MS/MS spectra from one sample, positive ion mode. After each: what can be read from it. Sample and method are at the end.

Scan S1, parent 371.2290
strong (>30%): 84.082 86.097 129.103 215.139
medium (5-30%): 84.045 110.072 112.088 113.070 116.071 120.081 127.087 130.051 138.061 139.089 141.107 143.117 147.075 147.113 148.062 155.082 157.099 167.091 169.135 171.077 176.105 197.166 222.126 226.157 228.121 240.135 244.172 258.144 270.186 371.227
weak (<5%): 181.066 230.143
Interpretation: Tentative composition C17H31N4O5+. Confidence 0.53. It comes off at 2.4 min.

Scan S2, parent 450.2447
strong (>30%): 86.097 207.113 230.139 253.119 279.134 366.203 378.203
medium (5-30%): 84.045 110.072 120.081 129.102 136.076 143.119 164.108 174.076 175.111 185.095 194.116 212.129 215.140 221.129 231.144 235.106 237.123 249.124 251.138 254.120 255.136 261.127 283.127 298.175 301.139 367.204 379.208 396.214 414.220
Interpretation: Reads as magnesium adduct ion (MgC18H39N4O5Cl+). This scan alone may not settle the call. Confidence 0.72. It comes off at 2.4 min.

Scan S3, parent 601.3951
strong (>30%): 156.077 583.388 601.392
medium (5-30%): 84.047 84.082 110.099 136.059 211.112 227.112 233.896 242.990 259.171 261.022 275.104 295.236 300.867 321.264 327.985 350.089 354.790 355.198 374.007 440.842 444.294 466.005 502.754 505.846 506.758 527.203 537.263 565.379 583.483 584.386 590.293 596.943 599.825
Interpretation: Likely formula C33H52N4O6 ([M+H]+, ion C33H53N4O6+). This scan alone may not settle the call. Confidence 0.74. It comes off at 3.9 min.

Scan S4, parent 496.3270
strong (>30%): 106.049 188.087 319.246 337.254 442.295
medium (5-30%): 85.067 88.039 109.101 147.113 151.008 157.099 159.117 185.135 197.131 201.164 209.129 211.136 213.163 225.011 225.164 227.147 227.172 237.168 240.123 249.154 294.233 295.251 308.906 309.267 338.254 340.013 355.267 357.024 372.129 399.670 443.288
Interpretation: Fragment formulas: 337.254 C24H33O+, 319.246 C17H35O5+. Tentatively Ser-CA, CC(CCC(=O)NC(CO)C(=O)O)C1CCC2C3C(O)CC4CC(O)CCC4(C)C3CC(O)C12C or a related isomer (C27H45NO7, [M+H]+). Confidence 0.58. It comes off at 4.0 min.

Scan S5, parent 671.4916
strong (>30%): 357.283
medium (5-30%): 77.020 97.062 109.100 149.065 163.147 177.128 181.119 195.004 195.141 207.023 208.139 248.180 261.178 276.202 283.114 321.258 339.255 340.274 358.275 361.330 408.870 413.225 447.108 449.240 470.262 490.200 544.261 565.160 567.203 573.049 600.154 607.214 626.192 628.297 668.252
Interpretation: Tentative composition C41H67O7+. This scan alone may not settle the call. Much of the strong signal is not assigned to this ion. It comes off at 6.0 min.

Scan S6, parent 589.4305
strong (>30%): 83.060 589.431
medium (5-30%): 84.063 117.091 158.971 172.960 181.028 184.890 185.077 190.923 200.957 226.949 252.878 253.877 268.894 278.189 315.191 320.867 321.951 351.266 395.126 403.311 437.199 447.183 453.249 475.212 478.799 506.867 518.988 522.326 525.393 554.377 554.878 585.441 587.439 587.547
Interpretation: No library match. Formula: undetermined. Small ions: 117.091 C6H13O2+, 83.060 C4H7N2+. It comes off at 7.0 min.

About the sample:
Sample origin: Bifidobacterium longum
Mass spectrometer: maXis
Study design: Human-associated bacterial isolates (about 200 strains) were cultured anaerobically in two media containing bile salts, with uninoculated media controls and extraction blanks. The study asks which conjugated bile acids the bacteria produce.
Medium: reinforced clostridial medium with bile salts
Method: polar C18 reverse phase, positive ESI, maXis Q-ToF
Extract: methanol
Material: bacterial culture
Strain: Bifidobacterium longum subsp. longum 1_6B
Time: 72 h anaerobic incubation
Data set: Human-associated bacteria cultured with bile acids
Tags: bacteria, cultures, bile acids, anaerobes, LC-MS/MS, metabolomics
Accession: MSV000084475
